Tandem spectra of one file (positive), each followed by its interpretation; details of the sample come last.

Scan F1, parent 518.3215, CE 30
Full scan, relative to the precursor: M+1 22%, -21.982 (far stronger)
  86.0967	23 [C5H12N+]
  104.1071	100 [C5H14NO+]
  107.9667	24
  146.9818	21 [C2H5NaO4P+]
  459.2480	64 [C21H41NaO7P+ loss of C3H9N]
  518.3219	57 [precursor]
Annotation: Probably LPC 16:0, C24H50NO7P, as [M+Na]+. Observed at 18.1 min.

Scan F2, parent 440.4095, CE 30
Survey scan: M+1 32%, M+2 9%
  62.0601	7 [C2H8NO+]
  102.0914	7 [C5H12NO+]
  107.9666	21
  184.8891	6
  197.7836	4
  269.8659	6
  283.2644	24 [C18H35O2+ loss of C9H19NO]
  340.3220	29 [C21H42NO2+ loss of C6H12O]
  440.4095	100 [precursor]
Annotation: Likely formula C27H53NO3 ([M+H]+, ion C27H54NO3+). This scan alone may not settle the call. Observed at 18.1 min.
Candidates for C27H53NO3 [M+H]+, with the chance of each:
- CCCCCCCCCCCCCCCC(=O)OCCN1C(C)(C)CC(O)CC1(C)C (in silico) (0.18)
- not listed (0.82)

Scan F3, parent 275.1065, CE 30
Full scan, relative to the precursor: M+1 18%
  105.0335	61 [C7H5O+ loss of C12H10O]
  142.8212	3
  197.0600	32 [C13H9O2+ loss of C6H6]
  209.0325	8
  218.0737	3
  221.8555	4
  275.1066	100 [precursor]
Annotation: Best ion formula, uncertain: C19H15O2+. Observed at 18.0 min.
Candidates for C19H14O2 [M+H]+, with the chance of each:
- [4-(4-hydroxyphenyl)phenyl]-phenylmethanone, O=C(c1ccccc1)c1ccc(-c2ccc(O)cc2)cc1 (0.27)
- 9-phenylxanthen-9-ol, OC1(c2ccccc2)c2ccccc2Oc2ccccc21 (0.07)
- O=C(c1ccccc1)c1ccc(-c2ccccc2)c(O)c1 (in silico) (0.04)
- not listed (0.62)

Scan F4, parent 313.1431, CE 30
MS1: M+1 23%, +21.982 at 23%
  67.0544	16 [C5H7+]
  91.0546	85 [C7H7+]
  95.0054	17
  107.9668	100
  149.0236	42 [C8H5O3+ loss of C11H16O]
  290.2247	19
Annotation: Best ion formula, uncertain: C19H21O4+. Likely class: Benzene and substituted derivatives. Observed at 18.1 min.

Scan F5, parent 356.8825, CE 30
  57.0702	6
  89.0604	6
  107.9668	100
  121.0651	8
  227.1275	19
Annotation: By mass alone: 121.0651 C8H9O+, 57.0702 C4H9+. Formula: undetermined. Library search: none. Observed at 18.0 min.

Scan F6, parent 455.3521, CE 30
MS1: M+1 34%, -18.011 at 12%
  95.0859	59 [C7H11+]
  208.8729	100
  437.3421	44 [C30H45O2+ loss of H2O]
  455.3499	52 [precursor]
Annotation: Ion formula C30H47O3+; adduct and structure open. Observed at 18.2 min.
Candidates, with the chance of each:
- Mangiferonic acid, CC(=CCCC(C)C1CCC2(C)C3CCC4C(C)(C)C(=O)CCC45CC35CCC12C)C(=O)O as [M+H]+ (0.14)
- CC(=CCCC(C)C1CCC2(C)C3C(=O)CC4C(C)(C)C(=O)CCC4(C)C3=CCC12C)CO as [M+H]+ (0.08)
- Ganoderic acid U, CC(=CCCC(C)C1CCC2(C)C3=C(CCC12C)C1(C)CCC(O)C(C)(C)C1CC3O)C(=O)O as [M+H-H2O]+ (0.03)
- not listed (0.75)

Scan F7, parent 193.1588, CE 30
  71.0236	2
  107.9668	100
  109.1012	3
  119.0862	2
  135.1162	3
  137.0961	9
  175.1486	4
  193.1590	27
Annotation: Likely formula C13H20O ([M+H]+, ion C13H21O+). Some main peaks are unassigned, so the spectrum may be mixed. The spectrum may be mixed. Observed at 18.6 min.

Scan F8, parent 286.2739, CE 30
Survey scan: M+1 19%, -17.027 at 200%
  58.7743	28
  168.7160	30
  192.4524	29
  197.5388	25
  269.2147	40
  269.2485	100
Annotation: Ion formula C17H36NO2+; adduct and structure open. This ion alone may not settle the call. Observed at 18.1 min.

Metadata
Mass spectrometer: Thermo Q Exactive Orbitrap
Run type: pooled QC
Sample metadata: material: Feces; chromatography: Reversed phase; Thermo Hypersil GOLD aQ (100 x 2.1mm,1.9um)
Study: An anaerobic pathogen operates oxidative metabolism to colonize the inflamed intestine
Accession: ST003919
